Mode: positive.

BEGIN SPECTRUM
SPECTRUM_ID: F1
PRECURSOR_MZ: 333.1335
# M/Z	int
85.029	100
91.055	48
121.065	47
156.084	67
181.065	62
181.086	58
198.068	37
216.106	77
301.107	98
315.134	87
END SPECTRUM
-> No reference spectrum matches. No confident formula. Neutral losses: CH4O to 301.107. Low-mass fragments fit 121.065 C8H9O+. Collision energy 27.5.

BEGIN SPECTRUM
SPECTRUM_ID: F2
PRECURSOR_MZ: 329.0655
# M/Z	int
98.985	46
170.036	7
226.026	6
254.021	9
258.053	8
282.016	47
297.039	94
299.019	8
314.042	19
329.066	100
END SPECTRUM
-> Tentatively COc1cc2oc(=O)c3c4cc(OC)c(O)cc4oc3c2cc1O or a related isomer (C17H12O7, [M+H]+). (p = 0.51). Collision energy 27.5.
Ranked candidates for C17H12O7 [M+H]+: COc1cc2oc(=O)c3c4cc(OC)c(O)cc4oc3c2cc1O: 0.21; COc1cc2c(cc1O)oc1c3ccc(OC)c(O)c3oc(=O)c21: 0.04; Bryaquinone, COC1=CC(=O)C(=O)c2oc3c(c21)COc1c-3ccc(OC)c1O: 0.03; not listed: 0.72
Fragment ions: 297.039 = C16H9O6+ loss of CH4O; 314.042 = C16H10O7+•; 329.066 = C17H13O7+ precursor

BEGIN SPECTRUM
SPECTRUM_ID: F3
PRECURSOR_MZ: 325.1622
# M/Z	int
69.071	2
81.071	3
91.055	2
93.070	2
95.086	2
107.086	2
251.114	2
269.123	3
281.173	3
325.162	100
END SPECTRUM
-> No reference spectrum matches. No confident formula. Neutral losses: CO2 to 281.173. Low-mass fragments fit 107.086 C8H11+, 95.086 C7H11+, 93.070 C7H9+. Collision energy 27.5.

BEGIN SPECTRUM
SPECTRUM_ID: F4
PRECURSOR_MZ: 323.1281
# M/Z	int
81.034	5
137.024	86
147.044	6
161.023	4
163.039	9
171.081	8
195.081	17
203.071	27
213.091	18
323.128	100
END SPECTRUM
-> Tentatively Kanzonol B, CC1(C)C=Cc2cc(C=CC(=O)c3ccc(O)cc3O)ccc2O1 or a related isomer (C20H18O4, [M+H]+). (p = 0.51). Collision energy 27.5.
Ranked candidates for C20H18O4 [M+H]+: Kanzonol B, CC1(C)C=Cc2cc(C=CC(=O)c3ccc(O)cc3O)ccc2O1: 0.32; Abyssinone I, CC1(C)C=Cc2cc(C3CC(=O)c4ccc(O)cc4O3)ccc2O1: 0.06; not listed: 0.62
Fragment ions: 81.034 = C5H5O+; 137.024 = C7H5O3+; 147.044 = C9H7O2+; 161.023 = C9H5O3+; 163.039 = C9H7O3+; 171.081 = C12H11O+; 195.081 = C14H11O+; 203.071 = C12H11O3+; 213.091 = C14H13O2+; 323.128 = C20H19O4+ precursor

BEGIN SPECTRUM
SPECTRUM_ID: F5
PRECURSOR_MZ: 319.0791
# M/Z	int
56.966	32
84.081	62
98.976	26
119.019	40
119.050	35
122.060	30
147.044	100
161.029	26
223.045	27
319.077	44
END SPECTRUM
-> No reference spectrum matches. No confident formula. Low-mass fragments fit 122.060 C7H8NO+, 84.081 C5H10N+. Possible markers: 84.081 (lysine or pipecolate immonium). Collision energy 27.5.

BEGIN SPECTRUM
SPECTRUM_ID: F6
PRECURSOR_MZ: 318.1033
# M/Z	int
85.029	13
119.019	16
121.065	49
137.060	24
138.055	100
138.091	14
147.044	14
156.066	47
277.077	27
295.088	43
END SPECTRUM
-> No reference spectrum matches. No confident formula. Collision energy 27.5.

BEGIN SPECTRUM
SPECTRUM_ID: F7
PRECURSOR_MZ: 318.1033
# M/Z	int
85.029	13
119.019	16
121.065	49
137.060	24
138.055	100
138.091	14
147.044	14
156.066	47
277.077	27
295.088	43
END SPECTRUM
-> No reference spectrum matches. No confident formula. Collision energy 27.5.

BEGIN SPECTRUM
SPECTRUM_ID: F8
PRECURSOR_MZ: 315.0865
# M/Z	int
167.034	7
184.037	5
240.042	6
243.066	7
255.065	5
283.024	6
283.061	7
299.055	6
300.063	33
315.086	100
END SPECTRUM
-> Tentatively 3'-Hydroxy-8-O-methylretusin, COc1ccc(-c2coc3c(OC)c(O)ccc3c2=O)cc1O or a related isomer (C17H14O6, [M+H]+). (p = 0.51). Collision energy 27.5.
Fragment ions: 167.034 = C8H7O4+; 184.037 = C8H8O5+•; 240.042 = C14H8O4+•; 243.066 = C14H11O4+ loss of C3H4O2; 255.065 = C15H11O4+ loss of C2H4O2; 283.061 = C16H11O5+ loss of CH4O; 299.055 = C16H11O6+ loss of CH4; 300.063 = C16H12O6+•; 315.086 = C17H15O6+ precursor

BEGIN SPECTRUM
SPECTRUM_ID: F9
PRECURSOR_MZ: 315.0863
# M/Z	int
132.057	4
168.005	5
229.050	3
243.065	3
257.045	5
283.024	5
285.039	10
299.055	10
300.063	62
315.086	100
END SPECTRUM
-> [M+H]+ of C17H14O6; probably Jaranol, COc1cc(O)c2c(=O)c(OC)c(-c3ccc(O)cc3)oc2c1 or a near isomer. Class: Flavonoids. (p = 0.78). Collision energy 27.5.
Ranked candidates for C17H14O6 [M+H]+: Jaranol, COc1cc(O)c2c(=O)c(OC)c(-c3ccc(O)cc3)oc2c1: 0.18; 7,4'-Dihydroxy-3,6-dimethoxyflavone, COc1cc2c(=O)c(OC)c(-c3ccc(O)cc3)oc2cc1O: 0.04; Ermanin, COc1ccc(-c2oc3cc(O)cc(O)c3c(=O)c2OC)cc1: 0.04; COc1cc2oc(-c3ccc(O)cc3)c(OC)c(=O)c2cc1O (in silico): 0.04; not listed: 0.70
Fragment ions: 229.050 = C13H9O4+ loss of C4H6O2; 243.065 = C14H11O4+ loss of C3H4O2; 257.045 = C14H9O5+ loss of C3H6O; 285.039 = C15H9O6+ loss of C2H6; 299.055 = C16H11O6+ loss of CH4; 300.063 = C16H12O6+•; 315.086 = C17H15O6+ precursor

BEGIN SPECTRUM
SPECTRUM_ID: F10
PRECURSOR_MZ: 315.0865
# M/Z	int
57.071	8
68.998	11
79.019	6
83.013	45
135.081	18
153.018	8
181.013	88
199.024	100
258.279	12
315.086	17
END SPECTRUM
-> Ion C17H15O6+, likely [M+H]+ of C17H14O6; structure open. (p = 0.86). Collision energy 27.5.
Fragment ions: 68.998 = C3HO2+; 79.019 = C5H3O+; 83.013 = C4H3O2+; 135.081 = C9H11O+; 153.018 = C7H5O4+; 181.013 = C8H5O5+; 199.024 = C8H7O6+; 315.086 = C17H15O6+ precursor

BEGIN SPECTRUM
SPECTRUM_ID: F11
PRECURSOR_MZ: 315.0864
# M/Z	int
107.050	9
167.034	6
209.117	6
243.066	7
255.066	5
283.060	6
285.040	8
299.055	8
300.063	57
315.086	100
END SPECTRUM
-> Ion C17H15O6+, likely [M+H]+ of C17H14O6; structure open. (p = 1.00). Collision energy 27.5.
Ranked candidates for C17H14O6 [M+H]+: 7,3'-Di-O-methylorobol, COc1cc(O)c2c(=O)c(-c3ccc(O)c(OC)c3)coc2c1: 0.05; COc1ccc(-c2coc3c(O)c(OC)cc(O)c3c2=O)cc1 (in silico): 0.04; Odoratin, COc1ccc(-c2coc3cc(O)c(OC)cc3c2=O)cc1O: 0.03; not listed: 0.88
Fragment ions: 107.050 = C7H7O+; 167.034 = C8H7O4+; 243.066 = C14H11O4+ loss of C3H4O2; 255.066 = C15H11O4+ loss of C2H4O2; 283.060 = C16H11O5+ loss of CH4O; 285.040 = C15H9O6+ loss of C2H6; 299.055 = C16H11O6+ loss of CH4; 300.063 = C16H12O6+•; 315.086 = C17H15O6+ precursor

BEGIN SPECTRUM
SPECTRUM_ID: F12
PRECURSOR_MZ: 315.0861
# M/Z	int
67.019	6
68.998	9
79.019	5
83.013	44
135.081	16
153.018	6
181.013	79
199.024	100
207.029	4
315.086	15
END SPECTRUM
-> Ion C17H15O6+, likely [M+H]+ of C17H14O6; structure open. (p = 0.87). Collision energy 27.5.
Fragment ions: 67.019 = C4H3O+; 68.998 = C3HO2+; 79.019 = C5H3O+; 83.013 = C4H3O2+; 135.081 = C9H11O+; 153.018 = C7H5O4+; 181.013 = C8H5O5+; 199.024 = C8H7O6+; 207.029 = C10H7O5+; 315.086 = C17H15O6+ precursor

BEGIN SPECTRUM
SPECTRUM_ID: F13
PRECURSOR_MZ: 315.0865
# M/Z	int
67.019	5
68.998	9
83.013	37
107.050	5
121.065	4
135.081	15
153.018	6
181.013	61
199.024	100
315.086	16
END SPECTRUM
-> Ion C17H15O6+, likely [M+H]+ of C17H14O6; structure open. Class: Flavonoids. (p = 0.87). Collision energy 27.5.
Fragment ions: 67.019 = C4H3O+; 68.998 = C3HO2+; 83.013 = C4H3O2+; 107.050 = C7H7O+; 121.065 = C8H9O+; 135.081 = C9H11O+; 153.018 = C7H5O4+; 181.013 = C8H5O5+; 199.024 = C8H7O6+; 315.086 = C17H15O6+ precursor

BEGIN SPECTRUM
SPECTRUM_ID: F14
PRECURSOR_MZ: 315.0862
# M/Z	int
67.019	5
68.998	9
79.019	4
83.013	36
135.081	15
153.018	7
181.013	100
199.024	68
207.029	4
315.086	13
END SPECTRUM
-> Ion C17H15O6+, likely [M+H]+ of C17H14O6; structure open. Class: Flavonoids. (p = 0.87). Collision energy 27.5.
Fragment ions: 67.019 = C4H3O+; 68.998 = C3HO2+; 79.019 = C5H3O+; 83.013 = C4H3O2+; 135.081 = C9H11O+; 153.018 = C7H5O4+; 181.013 = C8H5O5+; 199.024 = C8H7O6+; 207.029 = C10H7O5+; 315.086 = C17H15O6+ precursor

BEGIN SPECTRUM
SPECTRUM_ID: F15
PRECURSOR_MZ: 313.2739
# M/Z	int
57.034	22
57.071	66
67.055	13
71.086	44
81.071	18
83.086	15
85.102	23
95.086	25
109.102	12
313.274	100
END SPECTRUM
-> Probably MG 16:0, C19H38O4, as [M+H-H2O]+. (p = 0.84). Collision energy 27.5.
Fragment ions: 57.034 = C3H5O+; 57.071 = C4H9+; 67.055 = C5H7+; 71.086 = C5H11+; 81.071 = C6H9+; 83.086 = C6H11+; 85.102 = C6H13+; 95.086 = C7H11+; 109.102 = C8H13+; 313.274 = C19H37O3+ precursor

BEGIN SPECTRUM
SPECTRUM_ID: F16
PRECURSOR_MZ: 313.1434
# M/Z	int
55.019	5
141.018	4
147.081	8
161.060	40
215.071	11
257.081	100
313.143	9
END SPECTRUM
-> Ion C19H21O4+, likely [M+H]+ of C19H20O4; structure open. (p = 0.89). Collision energy 27.5.
Fragment ions: 55.019 = C3H3O+; 141.018 = C6H5O4+; 147.081 = C10H11O+; 161.060 = C10H9O2+; 215.071 = C13H11O3+ loss of C6H10O; 257.081 = C15H13O4+ loss of C4H8; 313.143 = C19H21O4+ precursor

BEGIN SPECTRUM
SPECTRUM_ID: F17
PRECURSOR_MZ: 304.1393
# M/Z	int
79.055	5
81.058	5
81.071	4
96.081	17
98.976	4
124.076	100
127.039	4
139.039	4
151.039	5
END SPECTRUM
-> Ion C13H22NO7+, likely [M+H]+ of C13H21NO7; structure open. (p = 0.74). Collision energy 27.5.
Fragment ions: 79.055 = C6H7+; 81.071 = C6H9+; 96.081 = C6H10N+; 124.076 = C7H10NO+; 139.039 = C7H7O3+; 151.039 = C8H7O3+

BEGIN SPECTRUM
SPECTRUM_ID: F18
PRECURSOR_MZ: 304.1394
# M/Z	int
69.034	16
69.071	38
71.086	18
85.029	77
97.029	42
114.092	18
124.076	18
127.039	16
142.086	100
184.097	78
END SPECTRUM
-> Ion C13H22NO7+, likely [M+H]+ of C13H21NO7; structure open. (p = 0.79). Collision energy 27.5.
Fragment ions: 69.034 = C4H5O+; 69.071 = C5H9+; 71.086 = C5H11+; 85.029 = C4H5O2+; 97.029 = C5H5O2+; 114.092 = C6H12NO+; 124.076 = C7H10NO+; 127.039 = C6H7O3+; 142.086 = C7H12NO2+; 184.097 = C9H14NO3+

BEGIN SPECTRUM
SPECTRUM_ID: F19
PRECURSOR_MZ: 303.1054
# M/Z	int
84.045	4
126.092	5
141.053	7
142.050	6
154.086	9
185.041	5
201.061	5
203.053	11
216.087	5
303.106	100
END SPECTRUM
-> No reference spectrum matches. No confident formula. Neutral losses: C6H10O5 to 141.053. Low-mass fragments fit 154.086 C8H12NO2+, 142.050 C6H8NO3+, 126.092 C7H12NO+. Collision energy 27.5.

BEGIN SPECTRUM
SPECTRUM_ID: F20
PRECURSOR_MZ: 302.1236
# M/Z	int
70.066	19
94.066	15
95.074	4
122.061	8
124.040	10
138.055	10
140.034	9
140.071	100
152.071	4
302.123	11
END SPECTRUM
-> Ion C13H20NO7+, likely [M+H]+ of C13H19NO7; structure open. (p = 0.80). Collision energy 27.5.
Fragment ions: 70.066 = C4H8N+; 94.066 = C6H8N+; 122.061 = C7H8NO+; 124.040 = C6H6NO2+; 138.055 = C7H8NO2+; 140.034 = C6H6NO3+; 140.071 = C7H10NO2+; 152.071 = C8H10NO2+; 302.123 = C13H20NO7+ precursor

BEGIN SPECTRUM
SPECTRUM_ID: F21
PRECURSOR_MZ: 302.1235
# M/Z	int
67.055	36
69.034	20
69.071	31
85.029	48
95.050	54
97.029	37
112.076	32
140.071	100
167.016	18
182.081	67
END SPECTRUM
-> Ion C13H20NO7+, likely [M+H]+ of C13H19NO7; structure open. (p = 0.85). Collision energy 27.5.
Ranked candidates for C13H19NO7 [M+H]+: CCC1=C(C)C(=O)N(C2OC(CO)C(O)C(O)C2O)C1=O: 0.39; not listed: 0.61
Fragment ions: 67.055 = C5H7+; 69.034 = C4H5O+; 69.071 = C5H9+; 85.029 = C4H5O2+; 95.050 = C6H7O+; 97.029 = C5H5O2+; 112.076 = C6H10NO+; 140.071 = C7H10NO2+; 182.081 = C9H12NO3+

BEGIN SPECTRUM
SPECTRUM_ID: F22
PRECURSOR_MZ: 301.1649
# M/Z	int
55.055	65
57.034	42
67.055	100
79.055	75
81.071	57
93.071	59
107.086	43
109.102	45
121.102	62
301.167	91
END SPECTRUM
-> [M+H]+ of C15H24O6; best candidate, uncertain: bis(oxiran-2-ylmethyl) nonanedioate, O=C(CCCCCCCC(=O)OCC1CO1)OCC1CO1. (p = 0.51). Collision energy 27.5.
Ranked candidates for C15H24O6 [M+H]+: bis(oxiran-2-ylmethyl) nonanedioate, O=C(CCCCCCCC(=O)OCC1CO1)OCC1CO1: 0.51; not listed: 0.49
Fragment ions: 55.055 = C4H7+; 57.034 = C3H5O+; 67.055 = C5H7+; 79.055 = C6H7+; 81.071 = C6H9+; 93.071 = C7H9+; 107.086 = C8H11+; 109.102 = C8H13+; 121.102 = C9H13+; 301.167 = C15H25O6+ precursor

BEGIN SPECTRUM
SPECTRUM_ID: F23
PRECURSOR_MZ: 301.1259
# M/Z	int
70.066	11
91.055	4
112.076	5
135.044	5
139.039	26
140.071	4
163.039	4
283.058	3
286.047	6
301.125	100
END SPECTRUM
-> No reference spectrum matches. No confident formula. Low-mass fragments fit 140.071 C7H10NO2+, 112.076 C6H10NO+, 91.055 C7H7+. Possible markers: 91.055 (benzyl or tropylium). Collision energy 27.5.

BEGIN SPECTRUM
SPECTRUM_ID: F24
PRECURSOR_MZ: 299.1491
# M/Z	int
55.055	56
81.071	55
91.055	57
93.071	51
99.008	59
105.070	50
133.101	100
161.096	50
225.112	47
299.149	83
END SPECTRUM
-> Ion C15H23O6+, likely [M+H]+ of C15H22O6; structure open. (p = 0.80). Collision energy 27.5.
Fragment ions: 55.055 = C4H7+; 81.071 = C6H9+; 91.055 = C7H7+; 93.071 = C7H9+; 99.008 = C4H3O3+; 105.070 = C8H9+; 133.101 = C10H13+; 161.096 = C11H13O+; 225.112 = C12H17O4+ loss of C3H6O2; 299.149 = C15H23O6+ precursor

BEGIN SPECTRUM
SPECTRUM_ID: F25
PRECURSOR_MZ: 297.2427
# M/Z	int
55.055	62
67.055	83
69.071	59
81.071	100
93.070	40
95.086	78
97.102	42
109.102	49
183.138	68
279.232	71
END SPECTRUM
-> Tentatively the lipid FA 18:1;O2 (C18H34O4, [M+H-H2O]+). (p = 0.54). Collision energy 27.5.
Fragment ions: 55.055 = C4H7+; 67.055 = C5H7+; 69.071 = C5H9+; 81.071 = C6H9+; 93.070 = C7H9+; 95.086 = C7H11+; 97.102 = C7H13+; 109.102 = C8H13+; 183.138 = C11H19O2+; 279.232 = C18H31O2+ loss of H2O

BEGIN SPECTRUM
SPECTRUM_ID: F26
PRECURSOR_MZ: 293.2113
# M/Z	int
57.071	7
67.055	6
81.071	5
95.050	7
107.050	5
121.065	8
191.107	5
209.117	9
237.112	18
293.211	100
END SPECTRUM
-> Ion formula C18H29O3+; adduct and structure open. (p = 1.00). Collision energy 27.5.
Fragment ions: 57.071 = C4H9+; 67.055 = C5H7+; 81.071 = C6H9+; 95.050 = C6H7O+; 107.050 = C7H7O+; 121.065 = C8H9O+; 191.107 = C12H15O2+; 209.117 = C12H17O3+ loss of C6H12; 293.211 = C18H29O3+ precursor

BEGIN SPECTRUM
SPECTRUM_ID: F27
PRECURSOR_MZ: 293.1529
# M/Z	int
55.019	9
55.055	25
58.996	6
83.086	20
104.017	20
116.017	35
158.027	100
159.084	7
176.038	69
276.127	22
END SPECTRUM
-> Ion C12H25N2O4S+, likely [M+NH4]+ of C12H21NO4S; structure open. (p = 0.73). Collision energy 27.5.
Fragment ions: 55.019 = C3H3O+; 55.055 = C4H7+; 58.996 = C2H3S+; 83.086 = C6H11+; 104.017 = C3H6NOS+; 116.017 = C4H6NOS+; 158.027 = C6H8NO2S+; 159.084 = C8H15OS+; 176.038 = C6H10NO3S+; 276.127 = C12H22NO4S+ loss of NH3

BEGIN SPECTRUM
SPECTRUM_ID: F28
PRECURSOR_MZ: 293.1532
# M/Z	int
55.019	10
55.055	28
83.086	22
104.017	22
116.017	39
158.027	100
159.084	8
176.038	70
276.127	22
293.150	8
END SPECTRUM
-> Ion C12H25N2O4S+, likely [M+NH4]+ of C12H21NO4S; structure open. (p = 0.72). Collision energy 27.5.
Fragment ions: 55.019 = C3H3O+; 55.055 = C4H7+; 83.086 = C6H11+; 104.017 = C3H6NOS+; 116.017 = C4H6NOS+; 158.027 = C6H8NO2S+; 159.084 = C8H15OS+; 176.038 = C6H10NO3S+; 276.127 = C12H22NO4S+ loss of NH3

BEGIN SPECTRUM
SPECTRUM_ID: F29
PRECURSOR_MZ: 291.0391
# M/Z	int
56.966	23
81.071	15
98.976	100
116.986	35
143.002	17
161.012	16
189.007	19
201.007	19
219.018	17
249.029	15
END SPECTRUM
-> Reads as calcium adduct ion (CaC9H15O8+). (p = 0.57). Collision energy 27.5.

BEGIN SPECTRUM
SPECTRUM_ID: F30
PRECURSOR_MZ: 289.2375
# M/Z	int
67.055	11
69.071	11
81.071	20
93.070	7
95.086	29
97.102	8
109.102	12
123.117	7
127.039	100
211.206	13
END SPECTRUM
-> Ion C16H33O4+, likely [M+H]+ of C16H32O4; structure open. Collision energy 27.5.

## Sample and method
Organism listed for the study: Rhynchosia volubilis
MS platform: Q Exactive
Project: Reference metabolome of Rhynchosia volubilis, several tissues, redundant spectra removed
